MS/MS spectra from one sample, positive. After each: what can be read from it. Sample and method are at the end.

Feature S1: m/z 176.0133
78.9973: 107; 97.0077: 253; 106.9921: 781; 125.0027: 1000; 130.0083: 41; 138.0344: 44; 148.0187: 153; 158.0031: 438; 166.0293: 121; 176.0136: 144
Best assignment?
Neutral losses: H2O to 158.0031, CO to 148.0187. Formula: undetermined. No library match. Retention 0.5 min.

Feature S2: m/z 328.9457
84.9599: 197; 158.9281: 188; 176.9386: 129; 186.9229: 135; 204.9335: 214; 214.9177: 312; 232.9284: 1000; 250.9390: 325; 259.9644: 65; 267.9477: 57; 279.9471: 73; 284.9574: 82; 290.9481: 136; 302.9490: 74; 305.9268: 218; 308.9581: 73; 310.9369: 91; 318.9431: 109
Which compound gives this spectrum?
Likely inorganic or metal-containing ion. Retention 0.6 min.

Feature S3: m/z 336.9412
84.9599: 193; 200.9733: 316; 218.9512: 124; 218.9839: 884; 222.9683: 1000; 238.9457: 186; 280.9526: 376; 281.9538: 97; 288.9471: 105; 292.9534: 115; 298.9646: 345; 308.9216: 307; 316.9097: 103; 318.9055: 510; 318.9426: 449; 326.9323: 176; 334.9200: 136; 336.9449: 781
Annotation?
Likely inorganic or metal-containing ion. Retention 0.6 min.

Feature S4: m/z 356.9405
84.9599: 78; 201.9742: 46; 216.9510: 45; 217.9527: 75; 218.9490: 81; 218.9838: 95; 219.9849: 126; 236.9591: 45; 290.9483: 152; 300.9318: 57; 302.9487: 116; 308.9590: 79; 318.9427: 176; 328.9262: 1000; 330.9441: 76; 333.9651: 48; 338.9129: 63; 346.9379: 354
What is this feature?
Likely inorganic or metal-containing ion. Retention 0.6 min.

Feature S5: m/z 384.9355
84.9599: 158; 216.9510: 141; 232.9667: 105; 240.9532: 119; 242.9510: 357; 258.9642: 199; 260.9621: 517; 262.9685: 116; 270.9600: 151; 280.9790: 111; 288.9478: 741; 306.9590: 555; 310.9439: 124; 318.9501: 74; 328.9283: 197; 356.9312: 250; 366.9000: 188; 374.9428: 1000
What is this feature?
Likely inorganic or metal-containing ion. Retention 0.6 min.

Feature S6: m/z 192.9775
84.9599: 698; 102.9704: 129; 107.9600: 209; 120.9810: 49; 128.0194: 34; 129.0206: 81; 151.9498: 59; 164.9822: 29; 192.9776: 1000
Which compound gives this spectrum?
Probably not a sample metabolite as such: calcium adduct ion, CaC3H4N3O3Na+. Retention 0.6 min.

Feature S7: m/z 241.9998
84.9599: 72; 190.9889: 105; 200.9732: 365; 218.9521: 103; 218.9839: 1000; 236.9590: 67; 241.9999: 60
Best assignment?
Likely inorganic or metal-containing ion. Retention 0.6 min.

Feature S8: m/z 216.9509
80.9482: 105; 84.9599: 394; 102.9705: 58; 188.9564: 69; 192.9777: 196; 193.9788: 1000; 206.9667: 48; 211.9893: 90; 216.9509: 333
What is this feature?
Likely inorganic or metal-containing ion. Retention 0.6 min.

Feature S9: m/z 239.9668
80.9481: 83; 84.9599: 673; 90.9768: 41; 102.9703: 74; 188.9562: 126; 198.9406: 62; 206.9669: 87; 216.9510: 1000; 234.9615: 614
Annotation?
Likely inorganic or metal-containing ion. Retention 0.6 min.

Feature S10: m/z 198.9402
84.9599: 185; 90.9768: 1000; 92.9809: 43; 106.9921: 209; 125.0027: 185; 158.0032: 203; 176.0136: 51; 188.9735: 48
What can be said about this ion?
Likely inorganic or metal-containing ion. This scan alone may not settle the call. Retention 0.6 min.

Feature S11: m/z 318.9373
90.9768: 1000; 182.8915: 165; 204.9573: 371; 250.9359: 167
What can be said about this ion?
Likely inorganic or metal-containing ion. Retention 0.6 min.

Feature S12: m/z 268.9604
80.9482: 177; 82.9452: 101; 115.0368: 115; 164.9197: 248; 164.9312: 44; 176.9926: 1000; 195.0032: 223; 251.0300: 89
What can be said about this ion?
Likely inorganic or metal-containing ion. Retention 0.6 min.

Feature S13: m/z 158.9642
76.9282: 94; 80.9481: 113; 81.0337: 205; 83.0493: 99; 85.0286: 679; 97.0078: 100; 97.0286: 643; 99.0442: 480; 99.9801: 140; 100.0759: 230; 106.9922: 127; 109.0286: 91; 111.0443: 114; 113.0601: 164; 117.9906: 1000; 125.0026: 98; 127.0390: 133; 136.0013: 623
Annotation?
Likely inorganic or metal-containing ion. This scan alone may not settle the call. Retention 0.6 min.

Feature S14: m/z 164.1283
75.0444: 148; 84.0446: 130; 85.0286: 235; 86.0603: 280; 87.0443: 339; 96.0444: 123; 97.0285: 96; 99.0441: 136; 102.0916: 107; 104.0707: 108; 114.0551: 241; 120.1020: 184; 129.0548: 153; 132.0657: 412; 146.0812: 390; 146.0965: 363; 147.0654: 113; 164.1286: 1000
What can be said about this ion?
Best ion formula, uncertain: C7H18NO3+. Retention 0.7 min.

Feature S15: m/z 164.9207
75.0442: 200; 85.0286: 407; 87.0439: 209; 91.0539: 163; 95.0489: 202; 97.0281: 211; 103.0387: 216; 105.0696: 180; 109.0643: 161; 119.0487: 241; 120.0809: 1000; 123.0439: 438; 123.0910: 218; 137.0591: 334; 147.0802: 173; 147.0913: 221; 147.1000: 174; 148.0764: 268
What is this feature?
Formula: undetermined. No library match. Retention 0.7 min.

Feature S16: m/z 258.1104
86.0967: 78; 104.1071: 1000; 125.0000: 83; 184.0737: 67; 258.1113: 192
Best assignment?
Ranked ion formulas (unconfirmed): C8H21NO6P+, score 0.59; C10H21KNO4+, score 0.19; C13H17NNaO3+, score 0.08. Assuming C8H21NO6P+: fragment formulas: 184.0737 C5H15NO4P+, 125.0000 C2H6O4P+, 104.1071 C5H14NO+, 86.0967 C5H12N+. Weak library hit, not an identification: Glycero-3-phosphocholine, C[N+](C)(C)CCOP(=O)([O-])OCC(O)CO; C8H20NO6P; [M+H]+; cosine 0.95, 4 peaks. Retention 0.7 min.

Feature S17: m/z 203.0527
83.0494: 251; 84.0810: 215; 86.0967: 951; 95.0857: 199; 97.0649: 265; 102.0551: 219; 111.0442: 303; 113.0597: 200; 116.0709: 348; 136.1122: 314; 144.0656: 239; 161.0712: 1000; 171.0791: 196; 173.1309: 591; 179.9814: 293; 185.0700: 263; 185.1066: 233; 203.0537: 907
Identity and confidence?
Formula: undetermined. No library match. Retention 0.7 min.

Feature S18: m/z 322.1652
86.0602: 57 <C4H8NO+>; 88.0395: 40 <C3H6NO2+>; 102.0551: 87 <C4H8NO2+>; 114.0551: 34 <C5H8NO2+>; 128.0707: 56 <C6H10NO2+>; 129.0744: 41; 132.0657: 40 <C5H10NO3+>; 146.0814: 97 <C6H12NO3+>; 147.0849: 81; 160.0610: 46 <C6H10NO4+>; 161.0643: 40; 174.0764: 246 <C7H12NO4+>; 175.0798: 292; 188.0920: 40 <C8H14NO4+>; 189.0951: 61; 290.1598: 47; 304.1566: 36; 322.1665: 1000 <precursor>
Annotation?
Best ion formula, uncertain: C17H24NO5+. Another ion of the same compound would help confirm this. Retention 0.7 min.

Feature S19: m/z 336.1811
75.0444: 15 <C3H7O2+>; 85.0286: 10 <C4H5O2+>; 93.0548: 30 <C3H9O3+>; 101.0600: 10 <C5H9O2+>; 109.0287: 10 <C6H5O2+>; 111.0443: 10 <C6H7O2+>; 122.0713: 11; 127.0398: 11 <C6H7O3+>; 140.0706: 10 <C7H10NO2+>; 162.1129: 22 <C7H16NO3+>; 176.0918: 21 <C7H14NO4+>; 191.0010: 15; 208.1333: 16 <C12H18NO2+>; 292.1596: 14; 318.1400: 28; 318.1714: 29 <C18H24NO4+ (loss of H2O)>; 319.1301: 24; 336.1811: 1000 <precursor>
Identity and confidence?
C18H26NO5+; most likely C18H25NO5 as [M+H]+. No structure assigned. Retention 0.7 min.
Ranked candidates for C18H25NO5 [M+H]+: Senecionine, CC=C1CC(C)C(C)(O)C(=O)OCC2=CCN3CCC(OC1=O)C23, p=24%; Neotriangularine, CC=C(C)C(=O)OC1CCN2CC=C(COC(=O)C(=CC)CO)C12, p=5%; CC=C1CC(C)C(C)(O)C(=O)OCC2=CCN3CC(CC23)OC1=O, p=3%; other, p=68%

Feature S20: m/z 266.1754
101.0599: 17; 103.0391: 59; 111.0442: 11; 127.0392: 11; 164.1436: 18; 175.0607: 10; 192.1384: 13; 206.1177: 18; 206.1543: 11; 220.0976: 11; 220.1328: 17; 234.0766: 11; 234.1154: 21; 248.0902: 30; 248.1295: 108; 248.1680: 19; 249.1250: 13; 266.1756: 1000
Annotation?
Best ion formula, uncertain: C15H24NO3+. Retention 0.7 min.

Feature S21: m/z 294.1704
96.0808: 10 <C6H10N+>; 120.0809: 13 <C8H10N+>; 124.0758: 10 <C7H10NO+>; 194.1177: 11 <C11H16NO2+>; 220.1333: 15 <C13H18NO2+ (loss of C3H6O2)>; 221.1177: 14 <C13H17O3+ (loss of C3H7NO)>; 234.1488: 18 <C14H20NO2+ (loss of C2H4O2)>; 244.1157: 12; 248.1274: 10; 248.1655: 14 <C15H22NO2+ (loss of CH2O2)>; 262.1066: 10; 262.1283: 30; 276.0873: 10; 276.1239: 24; 276.1597: 24 <C16H22NO3+ (loss of H2O)>; 276.1964: 12; 277.1189: 19; 294.1703: 1000 <precursor>
Identity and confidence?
Ion formula C16H24NO4+; adduct and structure open. Retention 0.7 min.

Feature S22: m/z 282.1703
97.0286: 13 <C5H5O2+>; 127.0393: 12 <C6H7O3+>; 139.0392: 12 <C7H7O3+>; 169.0500: 13 <C8H9O4+>; 178.0857: 13 <C10H12NO2+>; 182.1542: 20 <C11H20NO+>; 194.1181: 14 <C11H16NO2+ (loss of C4H8O2)>; 204.1027: 20 <C12H14NO2+ (loss of C3H10O2)>; 208.1333: 35 <C12H18NO2+ (loss of C3H6O2)>; 215.0548: 12; 222.1490: 25 <C13H20NO2+ (loss of C2H4O2)>; 232.0974: 13; 236.1282: 26 <C13H18NO3+ (loss of C2H6O)>; 264.0879: 19; 264.1236: 62; 264.1602: 26 <C15H22NO3+ (loss of H2O)>; 265.1184: 33; 282.1704: 1000 <precursor>
What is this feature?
Ion formula C15H24NO4+; adduct and structure open. Retention 0.7 min.

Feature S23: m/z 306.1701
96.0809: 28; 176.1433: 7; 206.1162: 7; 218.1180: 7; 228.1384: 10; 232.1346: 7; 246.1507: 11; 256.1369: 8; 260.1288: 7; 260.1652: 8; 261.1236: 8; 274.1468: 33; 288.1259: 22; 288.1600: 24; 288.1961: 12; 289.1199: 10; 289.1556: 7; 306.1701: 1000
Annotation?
Best ion formula, uncertain: C17H24NO4+. This scan alone may not settle the call. Retention 0.7 min.

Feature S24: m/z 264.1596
84.0447: 15 <C4H6NO+>; 111.0442: 14 <C6H7O2+>; 126.0551: 19 <C6H8NO2+>; 127.0395: 13 <C6H7O3+>; 144.0656: 16 <C6H10NO3+>; 169.0500: 17; 190.1225: 22 <C12H16NO+ (loss of C3H6O2)>; 202.1225: 14 <C13H16NO+ (loss of C2H6O2)>; 204.1024: 24 <C12H14NO2+ (loss of C3H8O)>; 204.1392: 12 <C13H18NO+ (loss of C2H4O2)>; 214.1071: 23; 218.1178: 26 <C13H16NO2+ (loss of C2H6O)>; 220.1325: 19 <C13H18NO2+ (loss of C2H4O)>; 232.0969: 31; 232.1177: 36; 246.1123: 89; 246.1531: 30; 264.1598: 1000 <precursor>
Best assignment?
C15H22NO3+; most likely C15H21NO3 as [M+H]+. No structure assigned. Retention 0.7 min.

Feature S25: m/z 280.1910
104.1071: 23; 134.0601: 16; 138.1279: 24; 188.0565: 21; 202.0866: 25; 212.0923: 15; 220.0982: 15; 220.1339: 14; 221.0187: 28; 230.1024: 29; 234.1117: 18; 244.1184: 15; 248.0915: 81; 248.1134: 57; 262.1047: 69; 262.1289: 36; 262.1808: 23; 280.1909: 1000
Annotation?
Best ion formula, uncertain: C16H26NO3+. This spectrum alone may not be enough to confirm it. Retention 0.7 min.

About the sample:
Source given for the study: Ocean Environmental Samples
Acquired on: Q Exactive
Method: Q Exactive LC-MS
Data set: 220420 PlumesBlooms EnvMetabOrbi
Tags: Ocean
